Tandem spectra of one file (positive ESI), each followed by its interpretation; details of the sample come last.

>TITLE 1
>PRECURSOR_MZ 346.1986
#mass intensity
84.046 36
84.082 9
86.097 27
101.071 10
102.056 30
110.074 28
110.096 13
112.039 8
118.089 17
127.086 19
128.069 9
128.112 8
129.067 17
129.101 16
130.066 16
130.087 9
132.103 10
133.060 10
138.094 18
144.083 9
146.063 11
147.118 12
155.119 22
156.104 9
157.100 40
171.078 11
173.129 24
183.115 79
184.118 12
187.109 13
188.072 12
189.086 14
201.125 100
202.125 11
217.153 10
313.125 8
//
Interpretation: Ion formula probably C15H28N3O6+. This scan alone may not settle the call. Eluted at 2.0 min.

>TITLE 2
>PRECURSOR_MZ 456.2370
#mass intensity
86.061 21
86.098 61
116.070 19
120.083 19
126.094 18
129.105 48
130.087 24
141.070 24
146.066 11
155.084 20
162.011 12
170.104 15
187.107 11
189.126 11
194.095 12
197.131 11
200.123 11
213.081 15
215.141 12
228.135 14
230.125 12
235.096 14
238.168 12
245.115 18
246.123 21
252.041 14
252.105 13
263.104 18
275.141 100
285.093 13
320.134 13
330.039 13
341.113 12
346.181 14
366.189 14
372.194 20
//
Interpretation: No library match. Formula: undetermined. Small ions: 141.070 C11H9+, 130.087 C6H12NO2+, 116.070 C5H10NO2+, 86.061 C4H8NO+. Eluted at 1.8 min.

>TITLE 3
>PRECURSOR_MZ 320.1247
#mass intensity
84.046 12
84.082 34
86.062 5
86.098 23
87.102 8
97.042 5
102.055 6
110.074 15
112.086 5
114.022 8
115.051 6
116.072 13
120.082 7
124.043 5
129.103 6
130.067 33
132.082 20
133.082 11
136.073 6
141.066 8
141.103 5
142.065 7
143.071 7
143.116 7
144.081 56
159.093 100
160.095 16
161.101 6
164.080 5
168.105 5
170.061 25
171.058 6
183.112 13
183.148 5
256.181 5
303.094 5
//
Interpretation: Ion formula C15H18N3O5+; adduct and structure open. This scan alone may not settle the call. Eluted at 1.7 min.

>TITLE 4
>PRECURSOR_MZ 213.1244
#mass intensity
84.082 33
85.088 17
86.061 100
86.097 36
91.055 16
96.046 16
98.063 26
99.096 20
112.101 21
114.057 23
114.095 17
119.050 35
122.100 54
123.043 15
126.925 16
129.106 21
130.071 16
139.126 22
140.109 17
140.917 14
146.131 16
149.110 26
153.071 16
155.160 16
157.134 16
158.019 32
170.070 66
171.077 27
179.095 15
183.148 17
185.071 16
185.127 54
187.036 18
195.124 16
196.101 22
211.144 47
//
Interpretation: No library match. Formula: undetermined. Mass differences fit C3H6 to 171.077, C5H7NO3 to 84.082. Small ions: 157.134 C8H17N2O+, 91.055 C7H7+, 86.097 C5H12N+, 86.061 C4H8NO+. Commonly read as 91.055 (benzyl or tropylium), 86.097 (leucine or isoleucine immonium), though other structures fit. Eluted at 1.9 min.

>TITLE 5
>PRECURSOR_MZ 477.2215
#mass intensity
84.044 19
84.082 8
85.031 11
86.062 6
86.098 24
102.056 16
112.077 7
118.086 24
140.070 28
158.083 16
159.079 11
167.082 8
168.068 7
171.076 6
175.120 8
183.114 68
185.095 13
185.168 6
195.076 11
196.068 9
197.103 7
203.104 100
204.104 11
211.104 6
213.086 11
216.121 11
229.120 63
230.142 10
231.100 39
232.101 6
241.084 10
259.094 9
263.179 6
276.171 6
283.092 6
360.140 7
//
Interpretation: Likely magnesium adduct ion: MgC15H39N3O10S+. Confidence 0.54. Eluted at 1.5 min.

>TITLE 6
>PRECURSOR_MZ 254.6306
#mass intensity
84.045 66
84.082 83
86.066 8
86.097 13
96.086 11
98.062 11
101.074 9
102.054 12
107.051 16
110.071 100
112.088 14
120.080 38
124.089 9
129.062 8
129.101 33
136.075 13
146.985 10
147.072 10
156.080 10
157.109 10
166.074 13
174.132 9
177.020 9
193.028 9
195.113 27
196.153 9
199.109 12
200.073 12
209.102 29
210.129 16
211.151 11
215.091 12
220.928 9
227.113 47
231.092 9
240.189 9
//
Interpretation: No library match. Formula: undetermined. Eluted at 1.5 min.

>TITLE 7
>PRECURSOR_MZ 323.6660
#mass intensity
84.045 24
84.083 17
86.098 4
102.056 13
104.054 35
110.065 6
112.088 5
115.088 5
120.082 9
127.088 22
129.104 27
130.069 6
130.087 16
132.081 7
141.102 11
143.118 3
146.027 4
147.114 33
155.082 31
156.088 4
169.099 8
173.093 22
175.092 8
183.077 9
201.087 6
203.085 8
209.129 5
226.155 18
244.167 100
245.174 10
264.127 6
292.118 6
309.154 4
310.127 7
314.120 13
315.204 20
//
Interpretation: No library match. Formula: undetermined. Small ions: 102.056 C4H8NO2+, 84.045 C4H6NO+. Commonly read as 84.045 (glutamate or glutamine fragment), though other structures fit. Eluted at 1.2 min.

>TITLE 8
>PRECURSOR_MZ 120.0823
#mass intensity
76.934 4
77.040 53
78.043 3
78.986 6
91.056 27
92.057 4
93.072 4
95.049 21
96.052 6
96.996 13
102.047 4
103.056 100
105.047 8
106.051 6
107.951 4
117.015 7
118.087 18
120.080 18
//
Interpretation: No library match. Formula: undetermined. Mass differences fit NH3 to 103.056. Eluted at 1.9 min.

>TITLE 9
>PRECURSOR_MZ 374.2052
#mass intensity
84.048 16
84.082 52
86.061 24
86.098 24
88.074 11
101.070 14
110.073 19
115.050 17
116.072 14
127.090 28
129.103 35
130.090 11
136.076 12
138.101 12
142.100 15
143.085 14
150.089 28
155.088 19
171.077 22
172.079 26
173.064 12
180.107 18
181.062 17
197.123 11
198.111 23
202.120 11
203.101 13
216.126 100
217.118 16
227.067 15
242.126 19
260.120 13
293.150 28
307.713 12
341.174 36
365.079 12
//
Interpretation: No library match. Formula: undetermined. Small ions: 143.085 C11H11+, 136.076 C8H10NO+, 129.103 C6H13N2O+, 116.072 C5H10NO2+, 115.050 C4H7N2O2+, 101.070 C4H9N2O+, 86.061 C4H8NO+. Eluted at 1.7 min.

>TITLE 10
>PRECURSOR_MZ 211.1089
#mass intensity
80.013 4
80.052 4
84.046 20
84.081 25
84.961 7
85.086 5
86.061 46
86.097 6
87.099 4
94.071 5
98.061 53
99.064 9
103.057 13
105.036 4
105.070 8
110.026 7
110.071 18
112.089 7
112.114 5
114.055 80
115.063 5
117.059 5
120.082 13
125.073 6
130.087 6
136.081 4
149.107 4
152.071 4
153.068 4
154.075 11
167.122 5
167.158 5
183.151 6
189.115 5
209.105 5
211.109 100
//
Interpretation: Ion formula C10H15N2O3+; adduct and structure open. This scan alone may not settle the call. Confidence 0.93. Eluted at 1.2 min.
Ranked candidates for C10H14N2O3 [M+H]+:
- Cyclic-Pro-hyp, O=C1C2CC(O)CN2C(=O)C2CCCN12, p=0.12
- other, p=0.88
Peaks:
- 80.013 C4H2NO+
- 84.081 C5H10N+
- 86.061 C4H8NO+
- 86.097 C5H12N+
- 105.070 C8H9+
- 114.055 C5H8NO2+
- 149.107 C9H13N2+
- 152.071 C8H10NO2+

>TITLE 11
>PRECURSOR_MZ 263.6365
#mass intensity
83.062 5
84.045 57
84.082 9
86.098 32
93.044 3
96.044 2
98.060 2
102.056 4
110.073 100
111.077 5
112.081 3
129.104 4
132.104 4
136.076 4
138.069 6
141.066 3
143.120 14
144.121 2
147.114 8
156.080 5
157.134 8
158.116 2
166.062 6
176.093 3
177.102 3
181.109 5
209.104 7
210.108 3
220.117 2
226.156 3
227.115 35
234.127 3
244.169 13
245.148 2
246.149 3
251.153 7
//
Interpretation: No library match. Formula: undetermined. Eluted at 1.5 min.

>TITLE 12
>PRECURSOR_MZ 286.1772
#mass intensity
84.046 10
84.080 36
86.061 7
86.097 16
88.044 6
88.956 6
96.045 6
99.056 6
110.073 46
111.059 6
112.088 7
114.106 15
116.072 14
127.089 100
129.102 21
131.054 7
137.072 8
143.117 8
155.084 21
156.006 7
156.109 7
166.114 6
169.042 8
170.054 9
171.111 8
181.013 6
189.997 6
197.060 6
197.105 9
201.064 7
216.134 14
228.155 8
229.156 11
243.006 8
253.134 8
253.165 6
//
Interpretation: Ion formula probably C13H24N3O4+. Eluted at 2.2 min.

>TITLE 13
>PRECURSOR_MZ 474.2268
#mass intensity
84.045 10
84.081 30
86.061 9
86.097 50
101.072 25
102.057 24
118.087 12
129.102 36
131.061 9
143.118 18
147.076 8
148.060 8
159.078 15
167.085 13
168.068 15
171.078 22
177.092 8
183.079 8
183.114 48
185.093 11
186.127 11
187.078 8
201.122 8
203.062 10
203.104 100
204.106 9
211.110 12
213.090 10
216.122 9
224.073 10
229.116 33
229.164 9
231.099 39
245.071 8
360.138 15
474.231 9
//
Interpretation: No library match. Formula: undetermined. Small ions: 147.076 C5H11N2O3+, 131.061 C8H7N2+, 118.087 C5H12NO2+, 101.072 C4H9N2O+, 86.061 C4H8NO+, 84.081 C5H10N+, 84.045 C4H6NO+. Commonly read as 84.081 (lysine or pipecolate immonium), though other structures fit. Eluted at 1.5 min.

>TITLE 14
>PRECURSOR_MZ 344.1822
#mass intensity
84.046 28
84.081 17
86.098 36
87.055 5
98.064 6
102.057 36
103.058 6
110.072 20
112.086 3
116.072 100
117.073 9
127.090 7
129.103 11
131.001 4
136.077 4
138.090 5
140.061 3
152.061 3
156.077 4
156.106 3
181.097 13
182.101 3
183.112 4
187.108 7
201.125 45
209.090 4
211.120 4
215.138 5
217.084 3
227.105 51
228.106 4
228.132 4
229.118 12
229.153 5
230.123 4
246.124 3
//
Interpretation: Ion formula C15H26N3O6+; adduct and structure open. This scan alone may not settle the call. Eluted at 1.3 min.

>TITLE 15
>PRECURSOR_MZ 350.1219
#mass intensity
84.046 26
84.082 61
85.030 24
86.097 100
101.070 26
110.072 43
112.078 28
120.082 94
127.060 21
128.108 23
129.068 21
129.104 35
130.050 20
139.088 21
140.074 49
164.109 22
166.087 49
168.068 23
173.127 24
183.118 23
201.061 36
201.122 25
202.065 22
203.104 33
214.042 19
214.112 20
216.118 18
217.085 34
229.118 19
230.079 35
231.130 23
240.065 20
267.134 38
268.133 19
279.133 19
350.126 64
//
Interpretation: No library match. Formula: undetermined. Small ions: 166.087 C9H12NO2+, 130.050 C5H8NO3+, 128.108 C7H14NO+, 120.082 C8H10N+, 101.070 C4H9N2O+. Commonly read as 120.082 (phenylalanine immonium), though other structures fit. Eluted at 1.1 min.

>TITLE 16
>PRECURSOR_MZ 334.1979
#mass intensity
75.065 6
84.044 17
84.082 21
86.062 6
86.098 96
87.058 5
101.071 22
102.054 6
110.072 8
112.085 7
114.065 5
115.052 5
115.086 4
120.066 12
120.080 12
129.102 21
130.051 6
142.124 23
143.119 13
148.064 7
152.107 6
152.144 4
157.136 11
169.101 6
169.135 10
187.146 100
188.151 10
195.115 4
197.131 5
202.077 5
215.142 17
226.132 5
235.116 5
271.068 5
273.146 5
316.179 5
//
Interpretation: Ion C14H28N3O6+, likely [M+H]+ of C14H27N3O6; structure open. Eluted at 1.3 min.

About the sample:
Source given for the study: multiple bacteria species
Mass spectrometer: maXis
Preparation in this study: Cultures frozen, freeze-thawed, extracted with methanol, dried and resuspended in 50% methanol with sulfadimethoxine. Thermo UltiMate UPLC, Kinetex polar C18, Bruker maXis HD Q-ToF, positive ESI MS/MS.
This injection: strain: Collinsella sp. 4_8_47FAA; time: 72 h anaerobic incubation; material: bacterial culture; medium: reinforced clostridial medium with bile salts; method: polar C18 reverse phase, positive ESI, maXis Q-ToF; extract: methanol
Dataset: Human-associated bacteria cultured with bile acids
